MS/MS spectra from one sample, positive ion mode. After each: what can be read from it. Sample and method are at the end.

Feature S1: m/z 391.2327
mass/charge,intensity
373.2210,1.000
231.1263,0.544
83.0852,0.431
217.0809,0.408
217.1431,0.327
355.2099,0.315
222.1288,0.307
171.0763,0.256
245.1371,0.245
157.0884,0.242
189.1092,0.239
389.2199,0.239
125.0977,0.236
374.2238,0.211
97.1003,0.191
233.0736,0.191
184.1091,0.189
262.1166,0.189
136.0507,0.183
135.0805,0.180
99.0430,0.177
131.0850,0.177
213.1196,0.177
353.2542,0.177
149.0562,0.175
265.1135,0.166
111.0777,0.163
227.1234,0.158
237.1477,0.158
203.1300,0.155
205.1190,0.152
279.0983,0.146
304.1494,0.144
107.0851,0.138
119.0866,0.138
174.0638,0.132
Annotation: Ion formula probably C19H35O8+. This scan alone may not settle the call. RT 3.4 min.

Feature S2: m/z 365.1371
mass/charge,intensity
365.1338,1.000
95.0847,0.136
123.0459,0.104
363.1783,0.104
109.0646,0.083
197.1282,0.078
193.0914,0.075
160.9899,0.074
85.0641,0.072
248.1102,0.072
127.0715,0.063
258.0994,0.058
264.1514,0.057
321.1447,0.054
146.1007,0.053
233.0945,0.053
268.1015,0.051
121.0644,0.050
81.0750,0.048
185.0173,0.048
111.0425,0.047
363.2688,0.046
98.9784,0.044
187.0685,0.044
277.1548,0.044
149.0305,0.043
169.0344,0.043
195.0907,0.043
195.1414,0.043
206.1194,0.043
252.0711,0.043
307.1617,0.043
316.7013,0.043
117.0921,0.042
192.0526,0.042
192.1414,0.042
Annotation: Ion formula probably C20H22NaO5+. This scan alone may not settle the call. RT 3.3 min.

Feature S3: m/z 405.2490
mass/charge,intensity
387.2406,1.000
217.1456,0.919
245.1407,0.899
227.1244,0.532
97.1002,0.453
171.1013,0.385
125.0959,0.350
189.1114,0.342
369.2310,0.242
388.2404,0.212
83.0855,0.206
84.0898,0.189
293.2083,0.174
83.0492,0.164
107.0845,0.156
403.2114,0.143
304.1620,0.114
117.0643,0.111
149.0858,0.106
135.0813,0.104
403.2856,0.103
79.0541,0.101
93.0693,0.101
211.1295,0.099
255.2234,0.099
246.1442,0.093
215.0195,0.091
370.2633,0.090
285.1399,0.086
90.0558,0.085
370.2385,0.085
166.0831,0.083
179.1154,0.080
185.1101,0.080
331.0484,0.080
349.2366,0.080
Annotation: Ion formula probably C20H37O8+. This scan alone may not settle the call. RT 3.5 min.

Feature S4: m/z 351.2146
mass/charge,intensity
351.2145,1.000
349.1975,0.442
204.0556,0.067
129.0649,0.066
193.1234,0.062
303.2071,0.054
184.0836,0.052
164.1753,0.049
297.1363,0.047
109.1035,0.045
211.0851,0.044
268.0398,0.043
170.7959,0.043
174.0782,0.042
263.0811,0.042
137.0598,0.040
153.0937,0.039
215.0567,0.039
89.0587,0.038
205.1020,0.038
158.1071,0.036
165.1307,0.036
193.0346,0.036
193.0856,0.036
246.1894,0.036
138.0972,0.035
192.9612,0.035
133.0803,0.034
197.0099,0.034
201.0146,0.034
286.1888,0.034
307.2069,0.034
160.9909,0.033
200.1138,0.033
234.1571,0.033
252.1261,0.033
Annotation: Ion formula probably C18H32NaO5+. This scan alone may not settle the call. RT 3.3 min.

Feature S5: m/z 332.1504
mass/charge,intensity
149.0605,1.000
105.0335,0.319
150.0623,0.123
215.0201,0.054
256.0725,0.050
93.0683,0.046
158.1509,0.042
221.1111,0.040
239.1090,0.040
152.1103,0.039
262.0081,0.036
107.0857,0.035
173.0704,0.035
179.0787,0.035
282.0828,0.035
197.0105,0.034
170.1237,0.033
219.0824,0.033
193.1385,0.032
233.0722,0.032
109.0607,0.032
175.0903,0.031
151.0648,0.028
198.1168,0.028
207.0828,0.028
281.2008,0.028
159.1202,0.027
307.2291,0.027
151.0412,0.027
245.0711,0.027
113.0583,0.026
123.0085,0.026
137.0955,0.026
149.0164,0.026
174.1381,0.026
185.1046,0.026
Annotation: Composition C18H22NO5+; not identified further. This scan alone may not settle the call. RT 3.3 min.

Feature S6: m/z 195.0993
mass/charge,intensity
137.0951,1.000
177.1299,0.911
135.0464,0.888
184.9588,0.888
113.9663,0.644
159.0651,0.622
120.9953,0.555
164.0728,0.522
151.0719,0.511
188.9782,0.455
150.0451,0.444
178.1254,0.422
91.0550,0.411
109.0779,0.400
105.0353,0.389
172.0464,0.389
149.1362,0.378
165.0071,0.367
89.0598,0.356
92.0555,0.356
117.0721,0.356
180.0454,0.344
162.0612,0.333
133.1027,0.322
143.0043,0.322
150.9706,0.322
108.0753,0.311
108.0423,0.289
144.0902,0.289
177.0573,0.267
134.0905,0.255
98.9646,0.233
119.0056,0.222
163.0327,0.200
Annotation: Composition C9H16NaO3+; not identified further. This ion alone may not settle the call. Some main peaks are unassigned, so the spectrum may be mixed. RT 3.4 min.

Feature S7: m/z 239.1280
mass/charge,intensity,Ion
163.0758,1.000,C10H11O2+ loss of C3H8O2
105.0331,0.976,C7H5O+ loss of C6H14O3
106.0368,0.146,
164.0784,0.094,
77.0377,0.072,C6H5+ loss of C7H14O4
220.1338,0.023,
95.0495,0.021,
Annotation: Likely formula C13H18O4 ([M+H]+, ion C13H19O4+). This scan alone may not settle the call. (p = 0.93). RT 3.5 min.
Chance of each structure for C13H18O4 [M+H]+: 1-(2-hydroxypropoxy)propan-2-yl benzoate, CC(O)COCC(C)OC(=O)c1ccccc1 (0.17); 1-(1-hydroxypropan-2-yloxy)propan-2-yl benzoate, CC(CO)OCC(C)OC(=O)c1ccccc1 (0.08); 2-(2-hydroxypropoxy)propyl benzoate, CC(O)COC(C)COC(=O)c1ccccc1 (0.08); 3-(3-hydroxypropoxy)propyl benzoate, O=C(OCCCOCCCO)c1ccccc1 (0.05); 2-(1-hydroxypropan-2-yloxy)propyl benzoate, CC(CO)OC(C)COC(=O)c1ccccc1 (0.04); other (0.58)

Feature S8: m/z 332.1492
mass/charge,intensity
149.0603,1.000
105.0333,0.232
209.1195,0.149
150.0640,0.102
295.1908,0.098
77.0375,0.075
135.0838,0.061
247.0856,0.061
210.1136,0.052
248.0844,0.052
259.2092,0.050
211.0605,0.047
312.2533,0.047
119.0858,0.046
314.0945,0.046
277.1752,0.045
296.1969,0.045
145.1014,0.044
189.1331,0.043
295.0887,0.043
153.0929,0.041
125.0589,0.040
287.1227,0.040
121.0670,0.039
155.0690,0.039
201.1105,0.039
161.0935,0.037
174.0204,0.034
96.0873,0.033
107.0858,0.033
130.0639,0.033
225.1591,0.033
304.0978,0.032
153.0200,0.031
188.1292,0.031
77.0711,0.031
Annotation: Composition C18H22NO5+; not identified further. RT 3.4 min.

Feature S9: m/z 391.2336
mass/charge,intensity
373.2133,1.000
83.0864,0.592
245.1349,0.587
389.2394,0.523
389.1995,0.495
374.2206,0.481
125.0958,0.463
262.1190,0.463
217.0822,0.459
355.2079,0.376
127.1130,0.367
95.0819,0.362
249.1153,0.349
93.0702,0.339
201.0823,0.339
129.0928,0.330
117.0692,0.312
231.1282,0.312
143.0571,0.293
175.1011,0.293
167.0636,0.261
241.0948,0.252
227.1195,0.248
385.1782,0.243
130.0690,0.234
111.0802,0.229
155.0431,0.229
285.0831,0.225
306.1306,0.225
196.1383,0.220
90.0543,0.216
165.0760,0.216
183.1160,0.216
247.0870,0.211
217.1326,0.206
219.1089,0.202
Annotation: Ion formula probably C19H35O8+. This scan alone may not settle the call. Some main peaks are unassigned, so the spectrum may be mixed. RT 3.4 min.

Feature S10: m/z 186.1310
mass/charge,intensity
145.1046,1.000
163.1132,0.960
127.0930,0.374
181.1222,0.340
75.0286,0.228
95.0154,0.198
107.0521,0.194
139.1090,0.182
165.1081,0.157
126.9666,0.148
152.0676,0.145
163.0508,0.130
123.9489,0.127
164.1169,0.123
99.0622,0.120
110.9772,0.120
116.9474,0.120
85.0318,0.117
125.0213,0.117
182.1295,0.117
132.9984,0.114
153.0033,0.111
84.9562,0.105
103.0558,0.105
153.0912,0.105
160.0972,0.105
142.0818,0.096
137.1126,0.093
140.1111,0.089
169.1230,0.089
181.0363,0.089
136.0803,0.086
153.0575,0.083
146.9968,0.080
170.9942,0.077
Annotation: Ion formula probably C10H20NS+. Some main peaks are unassigned, so the spectrum may be mixed. RT 3.4 min.

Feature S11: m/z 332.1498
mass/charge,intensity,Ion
149.0596,1.000,C9H9O2+ loss of C9H13NO3
105.0326,0.299,C7H5O+
150.0623,0.126,
123.0794,0.105,C8H11O+
127.1101,0.069,
279.1973,0.051,
316.2691,0.046,
169.0875,0.044,
295.0915,0.042,
144.1377,0.038,
330.2002,0.038,
277.1786,0.037,
106.0376,0.037,
245.0763,0.032,
241.1431,0.030,
130.1182,0.029,
121.1029,0.028,
149.0163,0.028,
211.0643,0.028,
326.9799,0.028,
330.2477,0.027,
149.1044,0.026,
197.0146,0.026,
234.1546,0.026,
328.1284,0.026,
149.1342,0.025,
312.1813,0.025,
85.0667,0.025,
124.9968,0.025,
293.0835,0.025,
231.0683,0.024,
133.9344,0.024,
99.0823,0.023,
129.0211,0.023,
137.0552,0.023,
152.1051,0.023,
Annotation: Ion formula probably C18H22NO5+. (p = 0.55). RT 3.3 min.

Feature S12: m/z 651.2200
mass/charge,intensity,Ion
337.1046,1.000,C18H18NaO5+
338.1091,0.269,
335.1837,0.102,C19H27O5+
79.0539,0.042,C6H7+
171.0333,0.037,
121.0964,0.035,
633.2996,0.035,
315.1235,0.033,
362.8308,0.032,
199.1376,0.031,
112.0880,0.031,
473.3228,0.031,
134.0932,0.030,
392.2128,0.030,
367.1816,0.029,
619.2000,0.029,
105.0345,0.028,
297.0507,0.028,
589.1318,0.028,
165.0900,0.028,
598.5804,0.027,
243.1328,0.026,
273.1384,0.026,
148.0809,0.026,
252.1374,0.026,
287.1455,0.025,
563.1617,0.025,
204.0963,0.025,
630.3385,0.025,
324.1566,0.024,
459.1970,0.024,
649.4354,0.024,
177.0528,0.024,
188.0967,0.024,
557.1884,0.024,
649.2561,0.024,
Annotation: Ion formula probably C36H36NaO10+. (p = 0.55). RT 3.4 min.

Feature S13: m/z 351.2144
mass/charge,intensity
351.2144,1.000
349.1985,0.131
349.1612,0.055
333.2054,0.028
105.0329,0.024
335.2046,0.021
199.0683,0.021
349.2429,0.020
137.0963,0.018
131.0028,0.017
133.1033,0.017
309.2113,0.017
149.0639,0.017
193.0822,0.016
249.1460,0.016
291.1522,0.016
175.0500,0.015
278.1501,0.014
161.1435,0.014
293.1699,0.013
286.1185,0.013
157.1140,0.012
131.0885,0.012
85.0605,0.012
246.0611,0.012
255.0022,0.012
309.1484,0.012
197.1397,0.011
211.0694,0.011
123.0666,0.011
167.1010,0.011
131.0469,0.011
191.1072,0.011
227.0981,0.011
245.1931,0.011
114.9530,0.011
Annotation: Ion formula probably C18H32NaO5+. This scan alone may not settle the call. RT 3.3 min.

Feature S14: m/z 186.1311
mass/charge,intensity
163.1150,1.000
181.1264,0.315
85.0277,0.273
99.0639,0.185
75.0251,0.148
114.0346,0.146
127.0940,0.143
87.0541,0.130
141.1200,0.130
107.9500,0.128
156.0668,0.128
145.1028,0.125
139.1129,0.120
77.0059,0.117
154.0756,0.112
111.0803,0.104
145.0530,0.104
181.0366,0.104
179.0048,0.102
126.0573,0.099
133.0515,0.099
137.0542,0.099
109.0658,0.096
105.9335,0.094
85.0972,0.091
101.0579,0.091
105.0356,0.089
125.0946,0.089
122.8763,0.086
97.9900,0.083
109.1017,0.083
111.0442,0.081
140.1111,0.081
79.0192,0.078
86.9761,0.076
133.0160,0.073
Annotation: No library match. No confident formula. RT 3.3 min.

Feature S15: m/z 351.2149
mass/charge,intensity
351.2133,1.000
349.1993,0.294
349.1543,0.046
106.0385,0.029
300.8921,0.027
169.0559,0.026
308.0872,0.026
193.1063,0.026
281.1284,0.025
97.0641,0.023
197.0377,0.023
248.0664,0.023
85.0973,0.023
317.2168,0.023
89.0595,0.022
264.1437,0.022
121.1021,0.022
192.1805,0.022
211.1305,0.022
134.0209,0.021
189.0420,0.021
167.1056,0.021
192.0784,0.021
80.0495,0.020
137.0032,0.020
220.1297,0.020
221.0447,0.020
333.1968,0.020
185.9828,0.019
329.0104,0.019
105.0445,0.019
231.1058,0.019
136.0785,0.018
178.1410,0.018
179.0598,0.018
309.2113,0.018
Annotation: Ion formula probably C18H32NaO5+. This scan alone may not settle the call. RT 3.3 min.

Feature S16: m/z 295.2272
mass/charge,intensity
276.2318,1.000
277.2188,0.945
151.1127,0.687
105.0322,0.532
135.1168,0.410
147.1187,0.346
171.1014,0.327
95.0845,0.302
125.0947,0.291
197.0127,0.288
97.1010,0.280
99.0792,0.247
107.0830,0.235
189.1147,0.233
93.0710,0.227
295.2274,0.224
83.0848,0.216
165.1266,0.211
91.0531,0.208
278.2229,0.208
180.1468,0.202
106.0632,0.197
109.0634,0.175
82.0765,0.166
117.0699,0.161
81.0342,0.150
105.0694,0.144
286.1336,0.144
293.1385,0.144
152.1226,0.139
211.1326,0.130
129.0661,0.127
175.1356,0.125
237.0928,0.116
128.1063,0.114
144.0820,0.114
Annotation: Composition C18H31O3+; not identified further. RT 3.5 min.

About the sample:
Organism or sample type: Homo sapiens
Acquired on: maXis
Preparation in this study: Stool extracted with ethanol/methanol, diluted 2x, injected in 50% MeOH. Bruker maXis Impact, C18 reversed-phase UHPLC, positive-mode LC-MS/MS.
Material: stool
Extract: 90% EtOH
Treatment: antibiotic use within <6 months
Clinical group: born by C-section
Study: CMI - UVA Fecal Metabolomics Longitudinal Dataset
Keywords: CMI, GNPS, Fecal, Metabolomics
